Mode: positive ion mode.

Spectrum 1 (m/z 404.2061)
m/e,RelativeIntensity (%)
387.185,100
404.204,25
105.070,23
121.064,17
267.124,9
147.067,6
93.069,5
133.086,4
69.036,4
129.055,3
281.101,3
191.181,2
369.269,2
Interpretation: Likely formula C22H26O6 ([M+NH4]+, ion C22H30NO6+). Observed at 0.8 min.

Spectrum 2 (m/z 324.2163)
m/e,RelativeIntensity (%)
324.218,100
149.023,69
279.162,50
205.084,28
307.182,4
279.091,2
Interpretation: Composition C18H30NO4+; not identified further. This scan alone may not settle the call. Observed at 2.3 min.

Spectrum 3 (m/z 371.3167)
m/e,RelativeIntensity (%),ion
371.315,100,C22H43O4+ precursor
129.054,66,C6H9O3+
268.978,39,
259.189,24,C14H27O4+
59.064,23,
241.178,20,C14H25O3+
111.042,20,
101.061,16,C5H9O2+
147.066,15,C6H11O4+
166.948,13,
71.087,5,C5H11+
268.263,5,
353.020,5,
266.997,4,
354.335,4,
57.070,4,C4H9+
88.112,4,
266.981,4,
325.991,3,
205.190,3,
83.050,3,
128.954,3,
Interpretation: Composition C22H43O4+; not identified further. This scan alone may not settle the call. Observed at 4.2 min.

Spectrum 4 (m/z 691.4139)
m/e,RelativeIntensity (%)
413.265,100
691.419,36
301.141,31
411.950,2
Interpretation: Best ion formula, uncertain: C40H60NaO8+. This scan alone may not settle the call. Observed at 3.2 min.

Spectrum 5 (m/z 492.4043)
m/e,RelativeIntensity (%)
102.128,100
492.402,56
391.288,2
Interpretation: Best ion formula, uncertain: C30H54NO4+. Observed at 3.8 min.

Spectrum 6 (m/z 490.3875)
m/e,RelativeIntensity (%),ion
490.387,100,C30H52NO4+ precursor
100.112,62,C6H14N+
317.101,14,
83.088,6,
336.114,4,
327.302,4,C24H39+
455.333,4,
391.289,2,
160.986,1,
Interpretation: Likely formula C30H51NO4 ([M+H]+, ion C30H52NO4+). Class: Steroids and steroid derivatives. This scan alone may not settle the call. Observed at 3.5 min.

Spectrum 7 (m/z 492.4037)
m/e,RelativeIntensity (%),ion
102.128,100,C6H16N+
492.400,68,C30H54NO4+ precursor
433.268,8,
163.013,3,
475.289,3,
149.028,2,
Interpretation: Best ion formula, uncertain: C30H54NO4+. This scan alone may not settle the call. Observed at 3.5 min.

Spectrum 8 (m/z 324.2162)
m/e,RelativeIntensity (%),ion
324.217,100,C18H30NO4+ precursor
149.023,58,C8H5O3+
279.159,54,C16H23O4+
205.085,32,
121.029,2,
306.247,2,
263.986,2,
279.103,1,
279.113,1,
Interpretation: Composition C18H30NO4+; not identified further. This scan alone may not settle the call. Observed at 1.3 min.

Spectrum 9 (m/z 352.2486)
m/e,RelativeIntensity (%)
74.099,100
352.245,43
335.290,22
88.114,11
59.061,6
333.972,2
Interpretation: Composition C20H34NO4+; not identified further. This scan alone may not settle the call. Some main peaks are unassigned, so the spectrum may be mixed. Observed at 1.3 min.

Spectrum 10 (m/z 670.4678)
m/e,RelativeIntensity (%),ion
670.464,100,C40H64NO7+ precursor
653.438,89,C40H61O7+
519.367,71,C31H51O6+
385.295,44,C22H41O5+
501.355,27,C31H49O5+
119.085,14,C9H11+
239.237,13,C16H31O+
367.284,4,C22H39O4+
129.055,2,
Interpretation: Best ion formula, uncertain: C40H64NO7+. Observed at 5.1 min.

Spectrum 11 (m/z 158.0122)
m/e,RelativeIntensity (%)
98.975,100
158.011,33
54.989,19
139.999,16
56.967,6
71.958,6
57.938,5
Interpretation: Reads as inorganic or metal-containing ion. This scan alone may not settle the call. Observed at 1.3 min.

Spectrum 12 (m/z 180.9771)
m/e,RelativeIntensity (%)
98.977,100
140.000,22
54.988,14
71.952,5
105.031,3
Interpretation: Reads as inorganic or metal-containing ion. Observed at 1.1 min.

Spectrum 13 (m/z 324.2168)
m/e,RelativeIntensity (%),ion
324.214,100,C18H30NO4+ precursor
149.023,64,C8H5O3+
279.160,54,C16H23O4+
205.086,29,
279.087,7,
307.248,3,
307.220,3,
230.245,3,
306.240,2,
279.107,2,
223.003,2,
121.030,2,
Interpretation: Composition C18H30NO4+; not identified further. This scan alone may not settle the call. Observed at 0.9 min.
Possible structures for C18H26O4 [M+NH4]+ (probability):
  Dipentyl phthalate, CCCCCOC(=O)c1ccccc1C(=O)OCCCCC: 30%
  not listed: 70%

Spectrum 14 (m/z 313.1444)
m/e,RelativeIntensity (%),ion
149.024,100,C8H5O3+
91.054,64,C7H7+
313.146,51,C19H21O4+ precursor
205.084,37,C12H13O3+
165.131,6,
121.031,4,
239.069,4,
210.944,4,
155.031,2,
245.233,2,
Interpretation: [M+H]+ of C19H20O4; probably Benzyl butyl phthalate, CCCCOC(=O)c1ccccc1C(=O)OCc1ccccc1 or a near isomer. Observed at 6.7 min.
Possible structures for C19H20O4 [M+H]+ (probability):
  Benzyl butyl phthalate, CCCCOC(=O)c1ccccc1C(=O)OCc1ccccc1: 72%
  not listed: 28%

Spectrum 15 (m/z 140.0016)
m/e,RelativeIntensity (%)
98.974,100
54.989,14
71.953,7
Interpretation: Reads as inorganic or metal-containing ion. Observed at 1.0 min.

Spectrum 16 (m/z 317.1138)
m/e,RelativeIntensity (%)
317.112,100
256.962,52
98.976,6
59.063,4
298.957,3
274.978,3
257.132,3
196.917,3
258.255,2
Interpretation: Best ion formula, uncertain: C14H22O6P+. May be an in-source fragment. Observed at 1.3 min.

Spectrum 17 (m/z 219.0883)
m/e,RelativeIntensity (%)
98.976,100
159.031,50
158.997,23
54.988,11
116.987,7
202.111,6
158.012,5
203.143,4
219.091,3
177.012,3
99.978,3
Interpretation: Reads as metal adduct ion. Observed at 0.9 min.

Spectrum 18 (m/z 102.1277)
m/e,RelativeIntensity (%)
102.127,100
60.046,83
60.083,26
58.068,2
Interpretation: Best ion formula, uncertain: C6H16N+. Observed at 2.5 min.

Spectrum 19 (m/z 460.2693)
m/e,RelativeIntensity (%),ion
460.269,100,C26H38NO6+ precursor
415.210,39,C24H31O6+
119.086,24,C9H11+
74.098,11,
135.081,6,C9H11O+
281.141,5,
397.206,2,
147.064,1,
295.117,1,
413.914,1,
107.086,1,
105.071,1,
Interpretation: Best ion formula, uncertain: C26H38NO6+. Observed at 0.5 min.

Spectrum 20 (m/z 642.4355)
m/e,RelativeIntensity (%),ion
625.408,100,C38H57O7+
642.434,58,C38H60NO7+ precursor
105.070,10,C8H9+
505.349,7,C30H49O6+
385.294,7,C22H41O5+
519.329,3,
Interpretation: Best ion formula, uncertain: C38H60NO7+. Observed at 4.9 min.
Possible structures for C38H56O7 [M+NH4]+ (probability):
  CCCCCCCCCCCCCCCC(=O)OCC(O)C1OC(c2ccc(C)cc2)OC2COC(c3ccc(C)cc3)OC21 (in silico): 10%
  not listed: 90%

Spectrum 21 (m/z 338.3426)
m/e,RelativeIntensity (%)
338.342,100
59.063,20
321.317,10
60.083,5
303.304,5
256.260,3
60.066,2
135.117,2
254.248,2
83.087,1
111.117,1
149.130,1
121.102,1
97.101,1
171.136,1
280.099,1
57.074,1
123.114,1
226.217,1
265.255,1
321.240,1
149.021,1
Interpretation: Composition C22H44NO+; not identified further. Observed at 4.1 min.

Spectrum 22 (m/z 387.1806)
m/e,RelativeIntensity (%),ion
387.181,100,C22H27O6+ precursor
105.070,43,C8H9+
121.064,17,C8H9O+
327.074,17,
119.048,9,C8H7O+
59.065,9,
304.972,6,
267.136,6,C18H19O2+
74.104,5,
301.168,4,
127.051,3,
Interpretation: Tentatively Cc1ccc(C2OC3COC(c4ccc(C)cc4)OC3C(C(O)CO)O2)cc1 (C22H26O6, [M+H]+). Observed at 0.8 min.
Possible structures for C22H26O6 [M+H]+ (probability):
  Cc1ccc(C2OC3COC(c4ccc(C)cc4)OC3C(C(O)CO)O2)cc1: 56%
  Cc1ccc(COC2OC3COC(c4ccc(C)cc4)OC3C(O)C2O)cc1: 5%
  not listed: 39%

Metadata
Species: Mus musculus
Study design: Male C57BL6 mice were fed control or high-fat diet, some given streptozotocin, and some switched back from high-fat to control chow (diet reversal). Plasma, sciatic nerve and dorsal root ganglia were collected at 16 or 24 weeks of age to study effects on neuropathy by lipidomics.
Material: lipid standards
Strain: C57BL/6
Run type: standard
Data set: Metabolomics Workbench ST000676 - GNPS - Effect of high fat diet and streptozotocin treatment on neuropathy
